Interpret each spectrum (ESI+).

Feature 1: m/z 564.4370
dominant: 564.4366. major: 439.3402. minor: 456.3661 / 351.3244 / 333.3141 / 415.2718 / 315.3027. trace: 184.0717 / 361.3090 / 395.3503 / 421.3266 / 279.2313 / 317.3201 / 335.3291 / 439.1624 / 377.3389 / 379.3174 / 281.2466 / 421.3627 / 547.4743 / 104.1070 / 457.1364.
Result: Formula candidates: C32H58N3O5+, score 0.12. Retention 4.1 min.

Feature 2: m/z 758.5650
dominant: 485.3582 [C24H54O7P+] / 758.5688 [precursor]. major: 184.0730 [C5H15NO4P+] / 445.3669 [C29H49O3+] / 625.4067. minor: 391.2821 [C24H39O4+] / 478.3855 / 354.3742 [C23H48NO+] / 449.3377 [C24H50O5P+] / 642.4330 / 740.5283. trace: 385.2975.
Result: Ion C42H81NO8P+, likely [M+H]+ of C42H80NO8P; structure open. Retention 5.1 min.

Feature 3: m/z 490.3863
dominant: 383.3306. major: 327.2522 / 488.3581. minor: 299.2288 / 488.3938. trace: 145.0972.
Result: Formula candidates: C30H52NO4+, score 0.09. Retention 5.2 min.

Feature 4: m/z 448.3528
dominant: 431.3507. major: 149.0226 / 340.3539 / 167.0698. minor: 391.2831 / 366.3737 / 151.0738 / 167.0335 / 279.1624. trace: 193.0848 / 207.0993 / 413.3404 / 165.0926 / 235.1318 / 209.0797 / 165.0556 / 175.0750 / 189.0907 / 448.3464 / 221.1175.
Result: Formula candidates: C26H46N3O3+, score 0.20. Retention 5.4 min.

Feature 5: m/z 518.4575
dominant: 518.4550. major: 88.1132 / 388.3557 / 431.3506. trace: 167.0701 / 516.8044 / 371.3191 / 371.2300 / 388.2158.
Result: Formula candidates: C33H60NO3+, score 0.75. Top candidate: [M+H]+ of C33H59NO3. Assuming C33H60NO3+: fragment formulas: 431.3506 C28H47O3+, 388.3557 C26H46NO+, 167.0701 C9H11O3+, 88.1132 C5H14N+. Retention 5.5 min.

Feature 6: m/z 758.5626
dominant: 758.5684 [precursor]. major: 518.4553 [C33H60NO3+] / 184.0733 [C5H15NO4P+]. minor: 431.3514 [C28H47O3+] / 388.3548. trace: 617.5156.
Result: Best ion formula, uncertain: C42H81NO8P+. A better scan would help confirm this. Retention 5.5 min.

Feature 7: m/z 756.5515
dominant: 756.5497 [precursor]. major: 184.0730 [C5H15NO4P+] / 754.5359.
Result: Ion C42H79NO8P+, likely [M+H]+ of C42H78NO8P; structure open. A better scan would help confirm this. Retention 5.8 min.

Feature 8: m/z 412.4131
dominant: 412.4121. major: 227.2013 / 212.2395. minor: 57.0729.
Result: Best ion formula, uncertain: C26H54NO2+. Retention 5.8 min.

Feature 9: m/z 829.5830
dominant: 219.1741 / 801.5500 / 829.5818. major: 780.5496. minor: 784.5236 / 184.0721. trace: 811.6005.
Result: Precursor loses C2H4 to 801.5500, C2H7N to 784.5236. Retention 5.9 min.

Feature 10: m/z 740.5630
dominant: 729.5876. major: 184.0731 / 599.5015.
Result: Best ion formula, uncertain: C42H79NO7P+. A better scan would help confirm this. Retention 6.2 min.

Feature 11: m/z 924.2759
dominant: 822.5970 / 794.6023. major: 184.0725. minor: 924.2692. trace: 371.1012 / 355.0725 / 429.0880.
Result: Likely siloxane background ion. A better scan would help confirm this. Retention 6.9 min.

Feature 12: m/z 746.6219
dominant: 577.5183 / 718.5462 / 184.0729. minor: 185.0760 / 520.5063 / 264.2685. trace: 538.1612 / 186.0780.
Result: Best ion formula, uncertain: C42H86N2O6P+. The selected precursor is its M+1 isotope peak. Retention 6.9 min.

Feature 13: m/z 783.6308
dominant: 184.0735 [C5H15NO4P+] / 758.5691. minor: 724.4948 / 600.5028. trace: 185.0757 / 578.5211.
Result: Ion C45H88N2O6P+, likely [M+H]+ of C45H87N2O6P; structure open. Retention 6.9 min.

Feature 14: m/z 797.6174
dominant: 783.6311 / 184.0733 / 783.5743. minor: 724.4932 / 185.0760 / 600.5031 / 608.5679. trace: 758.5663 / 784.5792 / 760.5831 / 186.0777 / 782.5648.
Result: Best ion formula, uncertain: C45H86N2O7P+. This ion alone may not settle the call. Retention 6.9 min.

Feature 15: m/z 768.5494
dominant: 627.5336 [C41H71O4+ (loss of C2H8NO4P)]. major: 184.0733 [C5H15NO4P+]. minor: 341.3050 [C21H41O3+].
Result: Best ion formula, uncertain: C43H79NO8P+. Retention 7.1 min.

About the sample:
Run type: pooled QC
Dataset: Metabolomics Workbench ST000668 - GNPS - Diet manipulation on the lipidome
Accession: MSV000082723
